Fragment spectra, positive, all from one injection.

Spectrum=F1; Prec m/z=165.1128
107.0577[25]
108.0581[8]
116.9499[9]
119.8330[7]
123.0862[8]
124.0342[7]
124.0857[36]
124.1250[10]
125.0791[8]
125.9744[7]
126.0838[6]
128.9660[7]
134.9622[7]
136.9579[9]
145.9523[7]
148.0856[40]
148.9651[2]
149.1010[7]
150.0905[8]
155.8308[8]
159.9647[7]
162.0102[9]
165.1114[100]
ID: Composition C8H13N4+; not identified further. A better scan would help confirm this. Eluted at 10.0 min.

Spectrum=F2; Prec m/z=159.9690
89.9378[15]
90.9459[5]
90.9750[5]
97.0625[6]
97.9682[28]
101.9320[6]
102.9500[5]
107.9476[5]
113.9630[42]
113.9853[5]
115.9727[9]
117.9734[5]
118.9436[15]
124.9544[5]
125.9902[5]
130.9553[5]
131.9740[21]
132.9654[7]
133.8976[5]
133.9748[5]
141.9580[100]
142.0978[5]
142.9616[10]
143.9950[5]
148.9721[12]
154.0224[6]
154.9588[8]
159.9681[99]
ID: Reads as inorganic or metal-containing ion. Confidence 0.80. Eluted at 10.0 min.

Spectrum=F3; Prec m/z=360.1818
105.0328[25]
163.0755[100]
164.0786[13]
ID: Composition C20H26NO5+; not identified further. A better scan would help confirm this. Confidence 0.94. Eluted at 9.4 min.
Annotated peaks: 105.0328 C7H5O+; 163.0755 C10H11O2+

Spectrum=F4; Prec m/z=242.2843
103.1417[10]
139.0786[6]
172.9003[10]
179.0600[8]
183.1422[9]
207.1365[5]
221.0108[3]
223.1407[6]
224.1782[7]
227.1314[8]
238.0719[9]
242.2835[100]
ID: Ion formula probably C16H36N+. Eluted at 9.1 min.

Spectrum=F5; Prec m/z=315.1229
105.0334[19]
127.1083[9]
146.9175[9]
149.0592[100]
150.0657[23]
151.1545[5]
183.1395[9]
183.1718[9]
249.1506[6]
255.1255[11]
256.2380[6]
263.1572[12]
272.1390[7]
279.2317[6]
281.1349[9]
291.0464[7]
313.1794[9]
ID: [M+H]+ of C18H18O5; a weak lead is Diethylene glycol dibenzoate, O=C(OCCOCCOC(=O)c1ccccc1)c1ccccc1 or something close to it. A better scan would help confirm this. Confidence 0.56. Eluted at 9.2 min.
Annotated peaks: 105.0334 C7H5O+; 149.0592 C9H9O2+
Structure candidates for C18H18O5 [M+H]+, most likely first: Diethylene glycol dibenzoate, O=C(OCCOCCOC(=O)c1ccccc1)c1ccccc1 (0.31); not listed (0.69)

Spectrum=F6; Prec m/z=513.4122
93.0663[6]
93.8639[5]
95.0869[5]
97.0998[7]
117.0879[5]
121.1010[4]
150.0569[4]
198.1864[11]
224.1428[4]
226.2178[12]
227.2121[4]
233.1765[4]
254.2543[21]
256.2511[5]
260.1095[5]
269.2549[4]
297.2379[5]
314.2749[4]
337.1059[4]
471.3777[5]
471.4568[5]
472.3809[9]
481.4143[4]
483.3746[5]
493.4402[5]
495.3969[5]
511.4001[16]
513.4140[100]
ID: Ion formula probably C28H58NaO6+. Another ion of the same compound would help confirm this. Eluted at 8.8 min.

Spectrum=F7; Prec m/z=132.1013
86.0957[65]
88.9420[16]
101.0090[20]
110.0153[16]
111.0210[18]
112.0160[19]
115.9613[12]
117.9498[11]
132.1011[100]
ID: Likely formula C6H13NO2 ([M+H]+, ion C6H14NO2+). Eluted at 9.3 min.

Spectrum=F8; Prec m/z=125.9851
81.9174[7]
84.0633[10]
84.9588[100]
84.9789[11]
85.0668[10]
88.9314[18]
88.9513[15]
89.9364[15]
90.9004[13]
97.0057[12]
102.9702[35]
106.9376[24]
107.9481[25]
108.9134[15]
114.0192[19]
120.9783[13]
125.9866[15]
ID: Reads as inorganic or metal-containing ion. Confidence 0.65. Eluted at 10.0 min.

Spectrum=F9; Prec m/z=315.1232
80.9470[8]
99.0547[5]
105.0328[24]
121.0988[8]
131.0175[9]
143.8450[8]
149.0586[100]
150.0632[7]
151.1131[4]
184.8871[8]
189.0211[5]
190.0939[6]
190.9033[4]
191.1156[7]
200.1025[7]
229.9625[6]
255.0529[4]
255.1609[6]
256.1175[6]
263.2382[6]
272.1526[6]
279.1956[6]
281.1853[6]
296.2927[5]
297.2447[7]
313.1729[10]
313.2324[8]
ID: Likely formula C18H18O5 ([M+H]+, ion C18H19O5+). Confidence 0.80. Eluted at 9.8 min.
Annotated peaks: 105.0328 C7H5O+; 149.0586 C9H9O2+
Structure candidates for C18H18O5 [M+H]+, most likely first: Diethylene glycol dibenzoate, O=C(OCCOCCOC(=O)c1ccccc1)c1ccccc1 (0.43); not listed (0.57)

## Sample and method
Species: Homo sapiens
Mass spectrometer: maXis
Preparation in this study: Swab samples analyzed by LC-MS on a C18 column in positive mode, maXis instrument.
Material: skin swab, chest
Method: C18 column, positive mode, maXis
Project: Surferbiome London
Keywords: surferbiome, american gut
